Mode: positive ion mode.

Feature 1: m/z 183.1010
strong (>30%): 69.0340 [C4H5O+] 95.0856 [C7H11+ (loss of C3H4O3)] 113.9636 137.0593 [C8H9O2+ (loss of C2H6O)] 137.0956 [C9H13O+ (loss of CH2O2)] 165.0905 [C10H13O2+ (loss of H2O)] 183.1010 [precursor]
medium (5-30%): 57.0706 [C4H9+] 67.0547 [C5H7+] 81.0339 [C5H5O+] 81.0702 [C6H9+] 83.0496 [C5H7O+] 85.0286 [C4H5O2+ (loss of C6H10O)] 85.0650 [C5H9O+ (loss of C5H6O2)] 95.0492 [C6H7O+ (loss of C4H8O2)] 98.9842 99.0440 [C5H7O2+ (loss of C5H8O)] 105.0336 [C7H5O+ (loss of C3H10O2)] 109.0648 [C7H9O+ (loss of C3H6O2)] 109.1011 [C8H13+ (loss of C2H2O3)] 111.0441 [C6H7O2+ (loss of C4H8O)] 119.0855 [C9H11+ (loss of CH2O2 + H2O)] 123.0440 [C7H7O2+ (loss of C3H8O)] 123.0804 [C8H11O+ (loss of C2H4O2)] 123.1168 125.0592 [C7H9O2+ (loss of C3H6O)] 141.9582 165.1269
Which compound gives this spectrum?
Likely formula C10H14O3 ([M+H]+, ion C10H15O3+). (p = 0.89). Observed at 494 s.

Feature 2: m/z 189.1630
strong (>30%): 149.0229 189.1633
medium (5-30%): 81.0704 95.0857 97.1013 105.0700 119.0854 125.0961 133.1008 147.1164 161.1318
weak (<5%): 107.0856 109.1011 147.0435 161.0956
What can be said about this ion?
Best ion formula, uncertain: C14H21+. Much of the strong signal is not assigned to this ion. Observed at 494 s.

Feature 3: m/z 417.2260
strong (>30%): 79.0547 [C6H7+] 91.0546 [C7H7+] 97.0651 [C6H9O+] 105.0699 [C8H9+] 119.0854 [C9H11+] 127.0321 131.0851 [C10H11+] 145.1007 [C11H13+] 147.0801 [C10H11O+] 185.0972 186.1053 230.0973
medium (5-30%): 67.0548 [C5H7+] 81.0703 [C6H9+] 93.0702 [C7H9+] 95.0495 [C6H7O+] 95.0858 [C7H11+] 107.0494 [C7H7O+] 107.0859 [C8H11+] 121.0649 [C8H9O+] 121.1011 [C9H13+] 129.0697 [C10H9+] 131.0489 [C9H7O+] 147.1162 [C11H15+] 149.0958 [C10H13O+] 167.0702 [C9H11O3+] 191.0705 [C11H11O3+] 203.1796 [C15H23+]
What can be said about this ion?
Tentatively Bufarenogin, CC12CCC(O)CC1CCC1C2C(=O)C(O)C2(C)C(c3ccc(=O)oc3)CCC12O (C24H32O6, [M+H]+). (p = 0.52). Observed at 495 s.
Chance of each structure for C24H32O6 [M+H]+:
Bufarenogin, CC12CCC(O)CC1CCC1C2C(=O)C(O)C2(C)C(c3ccc(=O)oc3)CCC12O (52%)
other (48%)

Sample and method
Listed for the study as a whole: Bacteria, Fungi
Mass spectrometer: Q Exactive Plus
Run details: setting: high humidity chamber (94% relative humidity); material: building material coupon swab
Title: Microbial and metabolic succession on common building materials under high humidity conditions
Tags: metabolomics, built environment
Accession: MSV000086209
